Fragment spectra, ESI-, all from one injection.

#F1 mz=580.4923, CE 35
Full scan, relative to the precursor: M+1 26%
(104.9529 182);(171.8899 148);(226.0677 148);(266.2485 240) (C17H32NO-);(283.7429 154);(504.4766 999) (C33H62NO2- (loss of C2H4O3));(553.1064 144)
Assignment: Best ion formula, uncertain: C35H66NO5-. Confidence 0.59. RT = 7.7 min

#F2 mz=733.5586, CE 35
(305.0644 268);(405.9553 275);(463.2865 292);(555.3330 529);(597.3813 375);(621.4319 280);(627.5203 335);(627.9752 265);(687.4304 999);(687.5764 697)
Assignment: Best ion formula, uncertain: C44H77O8-. A better scan would help confirm this. Some main peaks are unassigned, so the spectrum may be mixed. The spectrum may be mixed. RT = 7.7 min

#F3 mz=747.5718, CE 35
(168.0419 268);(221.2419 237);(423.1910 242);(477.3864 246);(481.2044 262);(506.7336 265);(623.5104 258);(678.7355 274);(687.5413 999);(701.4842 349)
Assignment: Best ion formula, uncertain: C45H79O8-. A better scan would help confirm this. Some main peaks are unassigned, so the spectrum may be mixed. The spectrum may be mixed. RT = 7.5 min

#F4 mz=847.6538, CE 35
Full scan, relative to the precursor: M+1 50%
(112.9848 40);(154.0826 42);(168.0424 119) (C4H11NO4P-);(170.9831 39);(172.9752 42) (C4H2N2O4P-);(310.0448 54);(359.1291 45);(464.8009 60);(664.8915 60);(787.6299 999) (C44H88N2O7P- (loss of C2H4O2))
Assignment: Best ion formula, uncertain: C46H92N2O9P-. Confidence 0.66. RT = 7.8 min

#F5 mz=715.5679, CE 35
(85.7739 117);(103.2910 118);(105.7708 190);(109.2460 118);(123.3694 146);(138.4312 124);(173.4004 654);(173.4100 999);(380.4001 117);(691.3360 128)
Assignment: The ion is C40H80N2O6P-. This ion alone may not settle the call. Some main peaks are unassigned, so the spectrum may be mixed. RT = 7.5 min

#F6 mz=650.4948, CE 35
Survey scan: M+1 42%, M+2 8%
(112.9849 999) (C2F3O2-);(173.4033 67)
Assignment: Tentatively the lipid Cer 34:1;O2 (C34H67NO3, [M+CF3COO]-). This ion alone may not settle the call. Confidence 0.56. RT = 7.7 min

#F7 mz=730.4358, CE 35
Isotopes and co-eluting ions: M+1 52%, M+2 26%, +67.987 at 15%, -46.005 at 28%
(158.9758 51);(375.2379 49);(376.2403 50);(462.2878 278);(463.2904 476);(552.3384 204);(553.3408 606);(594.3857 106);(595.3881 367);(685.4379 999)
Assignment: Candidate ion formulas, none certain: C41H66NO6P2- (score 0.21, explains 91%). RT = 7.9 min

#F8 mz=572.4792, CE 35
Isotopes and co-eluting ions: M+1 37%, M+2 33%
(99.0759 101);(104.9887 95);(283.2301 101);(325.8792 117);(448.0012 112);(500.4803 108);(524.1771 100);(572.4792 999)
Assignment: The ion is C34H67ClNO3-. This ion alone may not settle the call. RT = 7.8 min

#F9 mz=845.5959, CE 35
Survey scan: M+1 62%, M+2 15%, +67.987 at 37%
(112.9848 999) (C2H2NaO4-);(158.1047 94);(390.9077 140);(481.9327 148);(503.6958 167);(511.2887 129);(598.0187 131);(683.1920 121);(717.5882 950);(723.9225 132)
Assignment: Best ion formula, uncertain: C43H87N2NaO10P-. This ion alone may not settle the call. Confidence 0.82. RT = 7.8 min

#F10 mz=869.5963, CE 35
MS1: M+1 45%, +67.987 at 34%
(111.8665 88);(112.9847 999) (C2H2NaO4-);(145.8151 131);(345.1330 154);(410.1702 199);(422.7277 168);(505.5225 170);(741.5868 438)
Assignment: Best ion formula, uncertain: C45H87N2NaO10P-. This ion alone may not settle the call. Confidence 0.66. RT = 7.6 min

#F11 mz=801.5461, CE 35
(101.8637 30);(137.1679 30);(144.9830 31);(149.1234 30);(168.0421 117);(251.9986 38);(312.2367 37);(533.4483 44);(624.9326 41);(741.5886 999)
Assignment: Best ion formula, uncertain: C45H78NaO10-. This ion alone may not settle the call. Some main peaks are unassigned, so the spectrum may be mixed. The spectrum may be mixed. RT = 7.7 min

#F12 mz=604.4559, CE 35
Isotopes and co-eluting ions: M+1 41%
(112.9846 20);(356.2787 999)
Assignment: Candidate ion formulas, none certain: C36H62NO6- (score 0.58, explains 61%). Top candidate: [M-H]- of C36H63NO6. RT = 8.0 min

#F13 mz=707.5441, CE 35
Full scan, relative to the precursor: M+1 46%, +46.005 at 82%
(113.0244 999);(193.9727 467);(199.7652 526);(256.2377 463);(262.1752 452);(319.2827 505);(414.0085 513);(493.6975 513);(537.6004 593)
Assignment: Best ion formula, uncertain: C42H75O8-. A better scan would help confirm this. Some main peaks are unassigned, so the spectrum may be mixed. RT = 7.5 min

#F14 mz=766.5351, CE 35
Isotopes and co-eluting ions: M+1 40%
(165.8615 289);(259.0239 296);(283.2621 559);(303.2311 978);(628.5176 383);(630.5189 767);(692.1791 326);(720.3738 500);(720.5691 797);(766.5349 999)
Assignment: Best ion formula, uncertain: C43H77NO8P-. A better scan would help confirm this. RT = 7.6 min

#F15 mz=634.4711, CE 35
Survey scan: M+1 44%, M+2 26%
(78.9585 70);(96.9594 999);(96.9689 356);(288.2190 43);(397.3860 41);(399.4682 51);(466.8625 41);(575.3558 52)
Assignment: Candidate ion formulas, none certain: C34H70NO5P2- (score 0.08, explains 78%). RT = 7.8 min

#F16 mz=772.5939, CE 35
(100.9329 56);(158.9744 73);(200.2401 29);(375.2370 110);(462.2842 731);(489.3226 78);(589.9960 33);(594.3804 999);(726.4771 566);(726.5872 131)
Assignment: The ion is C43H82NO10-. Some main peaks are unassigned, so the spectrum may be mixed. The spectrum may be mixed. RT = 7.7 min

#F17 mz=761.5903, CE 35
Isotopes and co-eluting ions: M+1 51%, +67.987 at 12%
(125.0964 999) (C8H13O-);(187.0964 424) (C9H15O4-);(243.1223 273) (C12H19O5-);(253.2155 615) (C16H29O2-);(261.1331 187) (C12H21O6-);(281.2469 762) (C18H33O2-);(425.1315 153);(497.3459 356) (C28H49O7-);(525.3771 709) (C30H53O7-);(761.5898 822) (precursor)
Assignment: Best ion formula, uncertain: C46H81O8-. RT = 7.7 min

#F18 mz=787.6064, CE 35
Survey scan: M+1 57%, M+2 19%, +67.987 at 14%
(125.0963 766) (C8H13O-);(187.0963 421) (C9H15O4-);(279.2312 608) (C18H31O2-);(281.2467 602) (C18H33O2-);(449.0263 141);(523.3607 524) (C30H51O7-);(525.3776 560) (C30H53O7-);(543.5850 141) (C39H75-);(731.9414 145);(787.6060 999) (precursor)
Assignment: Best ion formula, uncertain: C48H83O8-. RT = 7.8 min

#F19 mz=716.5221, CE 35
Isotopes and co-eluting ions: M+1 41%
(86.9499 446);(176.2062 420);(238.1233 549) (C16H16NO-);(255.2332 910) (C16H31O2-);(257.1789 426);(281.2485 909) (C18H33O2-);(300.2186 446) (C16H30NO4-);(352.0039 510);(698.4963 437);(716.5233 999) (precursor)
Assignment: Likely the lipid PE 34:1 (C39H76NO8P, [M-H]-). Confidence 0.75. RT = 7.6 min

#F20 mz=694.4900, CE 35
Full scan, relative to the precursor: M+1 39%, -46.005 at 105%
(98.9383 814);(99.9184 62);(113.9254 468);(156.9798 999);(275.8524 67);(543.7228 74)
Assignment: Best ion formula, uncertain: C37H67F3NO7-. This ion alone may not settle the call. Some main peaks are unassigned, so the spectrum may be mixed. RT = 7.8 min

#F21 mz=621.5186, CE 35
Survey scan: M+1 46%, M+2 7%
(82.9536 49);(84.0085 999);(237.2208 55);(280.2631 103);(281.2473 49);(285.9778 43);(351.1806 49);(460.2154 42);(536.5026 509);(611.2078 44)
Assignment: Candidate ion formulas, none certain: C37H69N2O5- (score 0.17, explains 47%). RT = 7.7 min

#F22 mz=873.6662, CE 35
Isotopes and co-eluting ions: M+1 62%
(158.8727 77);(168.0419 227) (C4H11NO4P-);(212.8544 77);(337.1862 77);(432.4894 107);(471.7684 102);(540.7095 106);(636.8675 104);(654.6014 92) (C40H80NO5-);(813.6456 999) (C46H90N2O7P- (loss of C2H4O2))
Assignment: Likely the lipid SM 42:2;O3 (C47H93N2O7P, [M+HCOO]-). A better scan would help confirm this. Confidence 0.77. RT = 7.9 min

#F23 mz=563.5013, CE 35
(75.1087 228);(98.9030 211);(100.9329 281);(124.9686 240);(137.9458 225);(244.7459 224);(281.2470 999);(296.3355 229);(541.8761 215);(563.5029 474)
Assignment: The ion is C36H67O4-. A better scan would help confirm this. Some main peaks are unassigned, so the spectrum may be mixed. RT = 7.9 min

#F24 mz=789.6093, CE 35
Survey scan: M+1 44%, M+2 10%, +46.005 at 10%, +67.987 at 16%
(168.0419 154) (C4H11NO4P-);(255.2310 37);(327.8218 26);(508.5710 31);(648.4763 36);(730.5908 999);(744.3969 67)
Assignment: Likely the lipid SM 37:1;O2 (C42H85N2O6P, [M+HCOO]-). A better scan would help confirm this. Confidence 0.81. RT = 7.9 min

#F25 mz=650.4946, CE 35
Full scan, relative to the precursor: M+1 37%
(112.9849 999) (C2F3O2-)
Assignment: Tentatively the lipid Cer 34:1;O2 (C34H67NO3, [M+CF3COO]-). This ion alone may not settle the call. Confidence 0.55. RT = 7.8 min

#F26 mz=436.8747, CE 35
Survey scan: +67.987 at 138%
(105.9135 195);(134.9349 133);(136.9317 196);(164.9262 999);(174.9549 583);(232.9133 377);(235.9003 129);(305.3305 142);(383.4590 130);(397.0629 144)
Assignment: Reads as inorganic or metal-containing ion. Confidence 0.65. RT = 7.9 min

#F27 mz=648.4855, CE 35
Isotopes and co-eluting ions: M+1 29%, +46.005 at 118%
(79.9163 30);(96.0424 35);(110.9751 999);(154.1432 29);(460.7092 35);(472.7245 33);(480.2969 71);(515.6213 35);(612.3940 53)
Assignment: Candidate ion formulas, none certain: C35H70NO7S- (score 0.08, explains 49%). RT = 7.7 min

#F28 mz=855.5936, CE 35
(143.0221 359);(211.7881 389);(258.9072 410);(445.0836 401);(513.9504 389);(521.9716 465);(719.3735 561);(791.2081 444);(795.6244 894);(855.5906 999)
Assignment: Best ion formula, uncertain: C49H84NaO10-. This ion alone may not settle the call. Some main peaks are unassigned, so the spectrum may be mixed. The spectrum may be mixed. RT = 7.8 min

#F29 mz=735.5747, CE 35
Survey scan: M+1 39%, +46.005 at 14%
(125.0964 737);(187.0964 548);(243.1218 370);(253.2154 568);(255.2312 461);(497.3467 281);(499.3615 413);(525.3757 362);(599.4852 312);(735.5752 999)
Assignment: Candidate ion formulas, none certain: C39H79N2O10- (score 0.14, explains 80%). RT = 7.6 min

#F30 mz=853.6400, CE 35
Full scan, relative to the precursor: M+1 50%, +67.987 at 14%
(168.0418 159) (C4H11NO4P-);(793.6188 999) (C46H86N2O6P- (loss of C2H4O2))
Assignment: Tentatively the lipid PE-Cer 44:4;O2 (C46H87N2O6P, [M+CH3COO]-). A better scan would help confirm this. Confidence 0.69. RT = 7.6 min

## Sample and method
Organism or sample type: Homo sapiens
MS platform: Obitrap ID-X Tribrid
Method: HILIC, negative ESI, metabolomics
Decomposition stage: Fresh
Time: 2-10 days (fresh, pre-placement)
Material: tibial bone
Clinical group: deceased body donor
Title: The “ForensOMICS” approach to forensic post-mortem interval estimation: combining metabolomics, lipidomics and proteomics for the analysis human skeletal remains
